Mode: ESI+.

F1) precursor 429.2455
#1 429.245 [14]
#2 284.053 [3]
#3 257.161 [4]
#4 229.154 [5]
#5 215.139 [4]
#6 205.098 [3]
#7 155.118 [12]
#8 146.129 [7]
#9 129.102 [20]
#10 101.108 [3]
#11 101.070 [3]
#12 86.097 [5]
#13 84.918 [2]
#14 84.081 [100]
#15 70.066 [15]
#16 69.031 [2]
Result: Tentative composition C18H33N6O6+. The call may need more than this one scan. Estimated probability 0.56. tR 0.6 min.
Peak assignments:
- 429.245 C18H33N6O6+ precursor
- 229.154 C11H21N2O3+
- 215.139 C10H19N2O3+
- 155.118 C8H15N2O+
- 146.129 C6H16N3O+
- 129.102 C6H13N2O+
- 86.097 C5H12N+
- 84.081 C5H10N+
- 70.066 C4H8N+

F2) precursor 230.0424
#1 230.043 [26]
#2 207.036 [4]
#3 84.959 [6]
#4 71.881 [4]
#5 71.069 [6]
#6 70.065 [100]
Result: By mass alone: 70.065 C4H8N+. Commonly read as 70.065 (proline immonium), though other structures fit. Tentative formulas, best first: C5H13NO7P+, score 0.20. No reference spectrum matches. tR 1.7 min.

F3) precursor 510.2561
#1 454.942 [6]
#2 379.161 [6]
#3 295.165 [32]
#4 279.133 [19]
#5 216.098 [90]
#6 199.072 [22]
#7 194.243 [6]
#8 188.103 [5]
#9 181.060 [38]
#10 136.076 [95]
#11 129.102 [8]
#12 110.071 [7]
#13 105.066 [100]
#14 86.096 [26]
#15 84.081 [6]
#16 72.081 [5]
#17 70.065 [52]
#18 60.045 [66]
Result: By mass alone: 136.076 C8H10NO+, 110.071 C5H8N3+, 105.066 C3H9N2O2+, 86.096 C5H12N+, 84.081 C5H10N+, 72.081 C4H10N+, 70.065 C4H8N+, 60.045 C2H6NO+. Commonly read as 136.076 (tyrosine immonium), 86.096 (leucine or isoleucine immonium), 70.065 (proline immonium), though other structures fit. No formula scored well. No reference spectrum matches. tR 2.4 min.

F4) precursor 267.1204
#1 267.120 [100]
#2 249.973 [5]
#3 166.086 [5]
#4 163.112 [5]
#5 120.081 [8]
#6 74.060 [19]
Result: By mass alone: 120.081 C8H10N+, 74.060 C3H8NO+. Commonly read as 120.081 (phenylalanine immonium), though other structures fit. No formula scored well. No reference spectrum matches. tR 2.7 min.

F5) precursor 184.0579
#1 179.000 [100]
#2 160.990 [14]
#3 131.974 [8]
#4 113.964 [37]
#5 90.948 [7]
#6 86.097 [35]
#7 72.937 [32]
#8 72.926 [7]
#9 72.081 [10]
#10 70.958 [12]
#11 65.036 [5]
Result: By mass alone: 72.081 C4H10N+. No formula scored well. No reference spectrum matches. tR 1.2 min.

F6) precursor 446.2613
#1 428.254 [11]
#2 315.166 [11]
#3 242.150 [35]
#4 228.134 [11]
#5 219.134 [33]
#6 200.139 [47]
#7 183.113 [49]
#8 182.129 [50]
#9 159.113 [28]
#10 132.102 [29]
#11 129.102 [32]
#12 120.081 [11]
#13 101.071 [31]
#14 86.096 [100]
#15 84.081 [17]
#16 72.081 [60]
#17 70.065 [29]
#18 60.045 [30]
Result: By mass alone: 159.113 C7H15N2O2+, 132.102 C6H14NO2+, 129.102 C6H13N2O+, 120.081 C8H10N+, 101.071 C4H9N2O+, 86.096 C5H12N+, 84.081 C5H10N+, 72.081 C4H10N+, 70.065 C4H8N+, 60.045 C2H6NO+. Commonly read as 86.096 (leucine or isoleucine immonium), 84.081 (lysine or pipecolate immonium), 70.065 (proline immonium), though other structures fit. Tentative formulas, best first: C19H36N5O7+, score 0.26. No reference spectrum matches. tR 2.5 min.

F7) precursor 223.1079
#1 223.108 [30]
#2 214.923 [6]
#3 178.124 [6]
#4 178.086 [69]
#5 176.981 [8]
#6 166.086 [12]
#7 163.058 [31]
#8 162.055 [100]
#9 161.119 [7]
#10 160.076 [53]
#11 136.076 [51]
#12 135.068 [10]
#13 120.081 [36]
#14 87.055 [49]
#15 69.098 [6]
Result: Tentative composition C11H15N2O3+. Estimated probability 0.87. tR 2.5 min.
Peak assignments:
- 223.108 C11H15N2O3+ precursor
- 178.086 C10H12NO2+ (loss of CH3NO)
- 166.086 C9H12NO2+ (loss of C2H3NO)
- 162.055 C9H8NO2+ (loss of C2H7NO)
- 160.076 C10H10NO+ (loss of CH5NO2)
- 136.076 C8H10NO+ (loss of C3H5NO2)
- 120.081 C8H10N+ (loss of C3H5NO3)
- 87.055 C3H7N2O+ (loss of C8H8O2)

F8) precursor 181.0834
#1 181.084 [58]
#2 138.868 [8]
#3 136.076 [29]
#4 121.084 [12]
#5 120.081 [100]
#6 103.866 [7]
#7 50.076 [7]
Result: By mass alone: 136.076 C8H10NO+. Commonly read as 136.076 (tyrosine immonium), though other structures fit. No formula scored well. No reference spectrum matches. tR 1.4 min.

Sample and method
Organism: Rattus
Acquired on: Q Exactive
Preparation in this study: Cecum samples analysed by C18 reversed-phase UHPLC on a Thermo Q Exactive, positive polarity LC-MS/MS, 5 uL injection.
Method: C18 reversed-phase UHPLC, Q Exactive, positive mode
Material: cecum
Data set: SEED - Rat Cecum
Repository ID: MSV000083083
